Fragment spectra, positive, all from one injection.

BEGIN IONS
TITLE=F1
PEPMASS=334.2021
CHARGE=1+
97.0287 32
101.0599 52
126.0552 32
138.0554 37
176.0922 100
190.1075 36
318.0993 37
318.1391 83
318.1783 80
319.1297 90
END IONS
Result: Likely formula C19H27NO4 ([M+H]+, ion C19H28NO4+). This scan alone may not settle the call. Estimated probability 0.71. RT = 0.7 min.
Peak formulas, by exact mass: 190.1075 C8H16NO4+; 176.0922 C7H14NO4+; 138.0554 C7H8NO2+; 126.0552 C6H8NO2+; 101.0599 C5H9O2+; 97.0287 C5H5O2+

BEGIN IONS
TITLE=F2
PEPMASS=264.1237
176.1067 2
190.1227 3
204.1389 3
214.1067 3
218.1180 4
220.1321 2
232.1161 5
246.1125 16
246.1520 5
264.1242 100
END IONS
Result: Best ion formula, uncertain: C14H18NO4+. Estimated probability 0.88. RT = 0.7 min.
Peak formulas, by exact mass: 264.1242 C14H18NO4+ (precursor); 246.1125 C14H16NO3+ (loss of H2O); 218.1180 C13H16NO2+ (loss of CH2O2); 214.1067 C10H16NO4+ (loss of C4H2); 190.1227 C12H16NO+ (loss of C2H2O3); 176.1067 C11H14NO+ (loss of C3H4O3)

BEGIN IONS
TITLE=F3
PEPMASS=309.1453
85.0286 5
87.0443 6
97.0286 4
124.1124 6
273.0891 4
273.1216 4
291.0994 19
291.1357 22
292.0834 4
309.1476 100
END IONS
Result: Losses from the precursor: H2O to 291.1357. Fragments with one fitting formula: 124.1124 C8H14N+, 97.0286 C5H5O2+, 87.0443 C4H7O2+, 85.0286 C4H5O2+. RT = 0.7 min

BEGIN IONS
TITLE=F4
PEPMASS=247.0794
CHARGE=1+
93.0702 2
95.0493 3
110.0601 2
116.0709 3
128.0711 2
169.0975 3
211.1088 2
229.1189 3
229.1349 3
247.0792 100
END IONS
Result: Best ion formula, uncertain: C8H16NaO7+. RT = 0.8 min

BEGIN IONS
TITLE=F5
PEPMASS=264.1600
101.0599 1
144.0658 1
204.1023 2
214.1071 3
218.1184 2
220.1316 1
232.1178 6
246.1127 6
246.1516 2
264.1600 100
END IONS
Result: Best ion formula, uncertain: C15H22NO3+. Estimated probability 0.69. RT = 0.8 min.
Peak formulas, by exact mass: 264.1600 C15H22NO3+ (precursor); 218.1184 C13H16NO2+ (loss of C2H6O); 204.1023 C12H14NO2+ (loss of C3H8O); 144.0658 C6H10NO3+; 101.0599 C5H9O2+

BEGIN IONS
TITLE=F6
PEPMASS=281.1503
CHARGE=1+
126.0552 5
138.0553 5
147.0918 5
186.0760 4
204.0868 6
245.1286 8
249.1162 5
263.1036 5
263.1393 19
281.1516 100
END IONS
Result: Losses from the precursor: H2O to 263.1393, 2 H2O to 245.1286. Fragments with one fitting formula: 147.0918 C9H11N2+, 138.0553 C7H8NO2+, 126.0552 C6H8NO2+. RT = 0.8 min

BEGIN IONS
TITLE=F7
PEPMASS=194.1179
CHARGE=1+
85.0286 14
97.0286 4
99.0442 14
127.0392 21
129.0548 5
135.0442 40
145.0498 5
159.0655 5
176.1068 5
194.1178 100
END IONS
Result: Losses from the precursor: H2O to 176.1068, C3H9N to 135.0442. Fragments with one fitting formula: 99.0442 C5H7O2+, 97.0286 C5H5O2+, 85.0286 C4H5O2+. RT = 0.8 min

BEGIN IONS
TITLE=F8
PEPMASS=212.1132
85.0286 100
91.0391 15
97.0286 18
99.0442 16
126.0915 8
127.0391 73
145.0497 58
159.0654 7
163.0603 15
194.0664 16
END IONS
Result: Tentatively Methyl beta-galactoside, COC1OC(CO)C(O)C(O)C1O or a related isomer (C7H14O6, [M+NH4]+). Class: Organooxygen compounds. Estimated probability 0.50. RT = 0.8 min.
Peak formulas, by exact mass: 163.0603 C6H11O5+ (loss of CH7NO); 159.0654 C7H11O4+ (loss of 2 H2O + NH3); 145.0497 C6H9O4+ (loss of CH9NO2); 127.0391 C6H7O3+ (loss of CH11NO3); 99.0442 C5H7O2+; 97.0286 C5H5O2+; 91.0391 C3H7O3+; 85.0286 C4H5O2+
Chance of each structure for C7H14O6 [M+NH4]+: Methyl beta-galactoside, COC1OC(CO)C(O)C(O)C1O: 0.50; 1-(5-hydroxy-4-methoxy-1,3-dioxan-2-yl)ethane-1,2-diol, COC1OC(C(O)CO)OCC1O: 0.11; other: 0.39

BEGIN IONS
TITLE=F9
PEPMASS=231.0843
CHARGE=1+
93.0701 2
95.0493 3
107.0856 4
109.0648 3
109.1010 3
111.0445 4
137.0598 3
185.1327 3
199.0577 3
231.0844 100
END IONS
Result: Likely formula C8H16O6 ([M+Na]+, ion C8H16NaO6+). Estimated probability 0.82. RT = 0.9 min.
Peak formulas, by exact mass: 231.0844 C8H16NaO6+ (precursor); 199.0577 C7H12NaO5+ (loss of CH4O); 137.0598 C8H9O2+ (loss of H7NaO4); 111.0445 C6H7O2+; 109.0648 C7H9O+; 95.0493 C6H7O+; 93.0701 C7H9+

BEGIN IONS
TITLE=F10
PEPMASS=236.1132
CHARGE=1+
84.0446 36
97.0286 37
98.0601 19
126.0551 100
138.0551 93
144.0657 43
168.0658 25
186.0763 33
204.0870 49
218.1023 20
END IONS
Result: Likely Methyl 2-acetamido-2-deoxy-glucopyranoside, COC1OC(CO)C(O)C(O)C1NC(C)=O or a close isomer (C9H17NO6, [M+H]+). Estimated probability 0.77. RT = 0.9 min.
Peak formulas, by exact mass: 218.1023 C9H16NO5+ (loss of H2O); 204.0870 C8H14NO5+ (loss of CH4O); 186.0763 C8H12NO4+ (loss of CH6O2); 168.0658 C8H10NO3+ (loss of CH8O3); 144.0657 C6H10NO3+ (loss of C3H8O3); 138.0551 C7H8NO2+ (loss of C2H10O4); 126.0551 C6H8NO2+; 98.0601 C5H8NO+; 97.0286 C5H5O2+; 84.0446 C4H6NO+

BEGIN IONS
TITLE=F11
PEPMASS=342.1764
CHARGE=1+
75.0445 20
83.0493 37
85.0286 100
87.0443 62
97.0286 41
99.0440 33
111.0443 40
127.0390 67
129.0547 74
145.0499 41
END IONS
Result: Likely formula C13H24O9 ([M+NH4]+, ion C13H28NO9+). Estimated probability 0.89. RT = 0.9 min.
Peak formulas, by exact mass: 145.0499 C6H9O4+; 129.0547 C6H9O3+; 127.0390 C6H7O3+; 111.0443 C6H7O2+; 99.0440 C5H7O2+; 97.0286 C5H5O2+; 87.0443 C4H7O2+; 85.0286 C4H5O2+; 83.0493 C5H7O+; 75.0445 C3H7O2+

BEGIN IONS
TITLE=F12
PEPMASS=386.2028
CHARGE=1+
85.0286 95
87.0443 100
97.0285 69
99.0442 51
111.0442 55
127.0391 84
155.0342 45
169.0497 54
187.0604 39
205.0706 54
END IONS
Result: Best ion formula, uncertain: C15H32NO10+. Another ion of the same compound would help confirm this. Estimated probability 0.66. RT = 0.9 min.
Peak formulas, by exact mass: 205.0706 C8H13O6+; 187.0604 C8H11O5+; 169.0497 C8H9O4+; 155.0342 C7H7O4+; 127.0391 C6H7O3+; 111.0442 C6H7O2+; 99.0442 C5H7O2+; 97.0285 C5H5O2+; 87.0443 C4H7O2+; 85.0286 C4H5O2+

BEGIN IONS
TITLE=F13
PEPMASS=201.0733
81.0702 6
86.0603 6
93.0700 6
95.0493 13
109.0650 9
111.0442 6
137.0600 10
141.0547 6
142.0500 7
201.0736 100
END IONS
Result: Likely formula C7H14O5 ([M+Na]+, ion C7H14NaO5+). This scan alone may not settle the call. Estimated probability 0.73. RT = 0.9 min.
Peak formulas, by exact mass: 201.0736 C7H14NaO5+ (precursor); 141.0547 C7H9O3+ (loss of H5NaO2); 111.0442 C6H7O2+ (loss of CH7NaO3); 109.0650 C7H9O+ (loss of H5NaO4); 95.0493 C6H7O+; 93.0700 C7H9+; 81.0702 C6H9+

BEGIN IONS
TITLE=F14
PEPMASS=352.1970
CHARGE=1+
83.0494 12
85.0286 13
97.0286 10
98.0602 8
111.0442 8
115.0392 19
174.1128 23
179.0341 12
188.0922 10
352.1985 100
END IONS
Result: Best ion formula, uncertain: C15H30NO8+. This scan alone may not settle the call. Estimated probability 0.87. RT = 0.9 min.
Peak formulas, by exact mass: 352.1985 C15H30NO8+ (precursor); 188.0922 C8H14NO4+; 179.0341 C9H7O4+; 174.1128 C8H16NO3+; 115.0392 C5H7O3+; 111.0442 C6H7O2+; 98.0602 C5H8NO+; 97.0286 C5H5O2+; 85.0286 C4H5O2+; 83.0494 C5H7O+

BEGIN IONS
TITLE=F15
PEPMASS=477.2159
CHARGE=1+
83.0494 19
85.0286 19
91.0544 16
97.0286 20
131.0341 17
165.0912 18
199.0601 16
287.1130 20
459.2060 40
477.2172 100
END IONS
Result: Candidate ion formulas, none certain: C22H39O7P2+ (score 0.34, explains 95%); C22H37O9S+ (score 0.24, explains 100%). Losses from the precursor: H2O to 459.2060. Fragments with one fitting formula: 165.0912 C10H13O2+, 131.0341 C5H7O4+, 97.0286 C5H5O2+, 91.0544 C7H7+, 85.0286 C4H5O2+, 83.0494 C5H7O+. Possible markers: 91.0544 (benzyl or tropylium). RT = 1.0 min

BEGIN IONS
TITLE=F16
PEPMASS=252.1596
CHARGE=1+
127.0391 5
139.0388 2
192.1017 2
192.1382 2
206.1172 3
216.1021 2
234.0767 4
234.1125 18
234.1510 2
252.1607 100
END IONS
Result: Best ion formula, uncertain: C14H22NO3+. RT = 1.0 min

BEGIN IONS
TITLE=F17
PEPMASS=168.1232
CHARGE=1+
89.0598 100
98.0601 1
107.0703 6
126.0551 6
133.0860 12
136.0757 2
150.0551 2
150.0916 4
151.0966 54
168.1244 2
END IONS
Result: [M+NH4]+ of C6H14O4, probably Triethylene glycol, OCCOCCOCCO. Estimated probability 0.81. RT = 1.0 min.
Peak formulas, by exact mass: 168.1244 C6H18NO4+ (precursor); 151.0966 C6H15O4+ (loss of NH3); 133.0860 C6H13O3+ (loss of H2O + NH3); 107.0703 C4H11O3+ (*OCCOCCO); 89.0598 C4H9O2+ (*CCOCCO)
Chance of each structure for C6H14O4 [M+NH4]+: Triethylene glycol, OCCOCCOCCO: 0.81; other: 0.19

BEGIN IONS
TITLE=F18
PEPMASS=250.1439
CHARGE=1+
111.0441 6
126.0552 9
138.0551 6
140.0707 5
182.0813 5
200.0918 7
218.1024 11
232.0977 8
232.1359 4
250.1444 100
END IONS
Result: Composition C14H20NO3+; not identified further. Estimated probability 1.00. RT = 1.1 min.
Peak formulas, by exact mass: 250.1444 C14H20NO3+ (precursor); 182.0813 C9H12NO3+ (loss of C5H8); 140.0707 C7H10NO2+; 138.0551 C7H8NO2+; 126.0552 C6H8NO2+; 111.0441 C6H7O2+

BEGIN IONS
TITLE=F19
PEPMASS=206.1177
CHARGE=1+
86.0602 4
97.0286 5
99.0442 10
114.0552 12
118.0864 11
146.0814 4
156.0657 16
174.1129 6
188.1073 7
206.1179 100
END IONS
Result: Best ion formula, uncertain: C12H16NO2+. Estimated probability 0.81. RT = 1.1 min.
Peak formulas, by exact mass: 206.1179 C12H16NO2+ (precursor); 188.1073 C12H14NO+ (loss of H2O); 118.0864 C5H12NO2+ (loss of C7H4); 114.0552 C5H8NO2+ (loss of C7H8); 99.0442 C5H7O2+; 97.0286 C5H5O2+; 86.0602 C4H8NO+

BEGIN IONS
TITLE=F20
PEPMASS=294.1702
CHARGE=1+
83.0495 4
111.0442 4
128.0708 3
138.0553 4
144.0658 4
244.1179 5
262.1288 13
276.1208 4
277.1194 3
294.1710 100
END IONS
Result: Best ion formula, uncertain: C16H24NO4+. Estimated probability 0.75. RT = 1.1 min.
Peak formulas, by exact mass: 294.1710 C16H24NO4+ (precursor); 144.0658 C6H10NO3+; 138.0553 C7H8NO2+; 128.0708 C6H10NO2+; 111.0442 C6H7O2+; 83.0495 C5H7O+

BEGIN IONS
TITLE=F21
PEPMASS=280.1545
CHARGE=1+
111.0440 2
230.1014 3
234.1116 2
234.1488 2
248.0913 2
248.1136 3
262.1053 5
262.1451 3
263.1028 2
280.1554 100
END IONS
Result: Best ion formula, uncertain: C15H22NO4+. Estimated probability 0.77. RT = 1.2 min.
Peak formulas, by exact mass: 280.1554 C15H22NO4+ (precursor); 234.1488 C14H20NO2+ (loss of CH2O2); 111.0440 C6H7O2+

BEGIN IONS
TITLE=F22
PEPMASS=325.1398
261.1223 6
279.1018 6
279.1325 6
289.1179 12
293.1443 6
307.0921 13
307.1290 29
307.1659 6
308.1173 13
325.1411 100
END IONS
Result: Likely formula C15H20N2O6 ([M+H]+, ion C15H21N2O6+). Estimated probability 0.73. RT = 1.2 min.
Peak formulas, by exact mass: 325.1411 C15H21N2O6+ (precursor); 307.1290 C15H19N2O5+ (loss of H2O); 289.1179 C15H17N2O4+ (loss of 2 H2O)

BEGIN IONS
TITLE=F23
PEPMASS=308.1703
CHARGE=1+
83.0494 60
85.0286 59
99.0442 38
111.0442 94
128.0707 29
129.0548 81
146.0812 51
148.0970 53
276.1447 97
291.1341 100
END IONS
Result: Best ion formula, uncertain: C13H26NO7+. This spectrum alone may not be enough to confirm it. Estimated probability 0.72. RT = 1.2 min.
Peak formulas, by exact mass: 276.1447 C12H22NO6+ (loss of CH4O); 148.0970 C6H14NO3+; 146.0812 C6H12NO3+; 129.0548 C6H9O3+; 128.0707 C6H10NO2+; 111.0442 C6H7O2+; 99.0442 C5H7O2+; 85.0286 C4H5O2+; 83.0494 C5H7O+

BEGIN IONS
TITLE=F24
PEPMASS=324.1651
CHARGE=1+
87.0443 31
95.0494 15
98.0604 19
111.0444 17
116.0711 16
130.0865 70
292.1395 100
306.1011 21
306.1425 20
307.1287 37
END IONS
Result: Best ion formula, uncertain: C13H26NO8+. Estimated probability 0.69. RT = 1.2 min.
Peak formulas, by exact mass: 292.1395 C12H22NO7+ (loss of CH4O); 130.0865 C6H12NO2+; 116.0711 C5H10NO2+; 111.0444 C6H7O2+; 98.0604 C5H8NO+; 95.0494 C6H7O+; 87.0443 C4H7O2+

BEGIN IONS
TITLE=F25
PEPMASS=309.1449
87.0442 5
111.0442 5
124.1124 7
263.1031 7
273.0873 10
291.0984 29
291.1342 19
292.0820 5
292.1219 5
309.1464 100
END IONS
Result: Composition C15H21N2O5+; not identified further. This scan alone may not settle the call. Estimated probability 0.96. RT = 1.2 min.
Peak formulas, by exact mass: 309.1464 C15H21N2O5+ (precursor); 291.1342 C15H19N2O4+ (loss of H2O); 263.1031 C13H15N2O4+ (loss of C2H6O); 124.1124 C8H14N+; 111.0442 C6H7O2+; 87.0442 C4H7O2+

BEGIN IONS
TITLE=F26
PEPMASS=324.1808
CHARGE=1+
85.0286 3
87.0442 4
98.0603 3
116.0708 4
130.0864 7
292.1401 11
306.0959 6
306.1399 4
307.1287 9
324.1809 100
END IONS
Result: Best ion formula, uncertain: C17H26NO5+. This scan alone may not settle the call. Estimated probability 0.83. RT = 1.3 min.
Peak formulas, by exact mass: 324.1809 C17H26NO5+ (precursor); 130.0864 C6H12NO2+; 116.0708 C5H10NO2+; 98.0603 C5H8NO+; 87.0442 C4H7O2+; 85.0286 C4H5O2+

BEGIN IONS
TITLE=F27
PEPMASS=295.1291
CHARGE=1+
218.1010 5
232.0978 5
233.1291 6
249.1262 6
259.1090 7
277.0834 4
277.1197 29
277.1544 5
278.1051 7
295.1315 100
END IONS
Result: Losses from the precursor: H2O to 277.1197, 2 H2O to 259.1090. RT = 1.3 min

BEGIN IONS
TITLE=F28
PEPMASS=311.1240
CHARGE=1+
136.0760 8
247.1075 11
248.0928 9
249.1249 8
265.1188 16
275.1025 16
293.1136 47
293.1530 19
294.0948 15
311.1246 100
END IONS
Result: Likely formula C14H18N2O6 ([M+H]+, ion C14H19N2O6+). Estimated probability 0.86. RT = 1.3 min.
Peak formulas, by exact mass: 311.1246 C14H19N2O6+ (precursor); 293.1136 C14H17N2O5+ (loss of H2O); 275.1025 C14H15N2O4+ (loss of 2 H2O); 265.1188 C13H17N2O4+ (loss of CH2O2); 248.0928 C13H14NO4+ (loss of CH5NO2); 247.1075 C13H15N2O3+ (loss of CH2O2 + H2O); 136.0760 C8H10NO+

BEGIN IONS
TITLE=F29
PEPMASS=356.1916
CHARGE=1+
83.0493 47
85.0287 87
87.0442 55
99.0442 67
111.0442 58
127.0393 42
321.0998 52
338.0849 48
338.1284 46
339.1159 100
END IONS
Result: Likely formula C14H26O9 ([M+NH4]+, ion C14H30NO9+). Estimated probability 0.90. RT = 1.4 min.
Peak formulas, by exact mass: 127.0393 C6H7O3+; 111.0442 C6H7O2+; 99.0442 C5H7O2+; 87.0442 C4H7O2+; 85.0287 C4H5O2+; 83.0493 C5H7O+

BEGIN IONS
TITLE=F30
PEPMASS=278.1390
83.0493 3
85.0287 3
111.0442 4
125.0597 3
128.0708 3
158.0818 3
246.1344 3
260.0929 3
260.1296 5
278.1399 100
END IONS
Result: Composition C15H20NO4+; not identified further. Estimated probability 0.99. RT = 1.4 min.
Peak formulas, by exact mass: 278.1399 C15H20NO4+ (precursor); 158.0818 C7H12NO3+; 128.0708 C6H10NO2+; 125.0597 C7H9O2+; 111.0442 C6H7O2+; 85.0287 C4H5O2+; 83.0493 C5H7O+

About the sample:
Source given for the study: environmental samples
MS platform: Q Exactive
Study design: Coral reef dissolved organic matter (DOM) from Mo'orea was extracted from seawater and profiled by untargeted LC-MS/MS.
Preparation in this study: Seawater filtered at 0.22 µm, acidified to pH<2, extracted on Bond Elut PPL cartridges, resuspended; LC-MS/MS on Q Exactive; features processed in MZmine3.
Material: seawater DOM (PPL extract)
Setting: coral reef, Mo'orea
Method: Q Exactive LC-MS/MS, PPL extract
Project: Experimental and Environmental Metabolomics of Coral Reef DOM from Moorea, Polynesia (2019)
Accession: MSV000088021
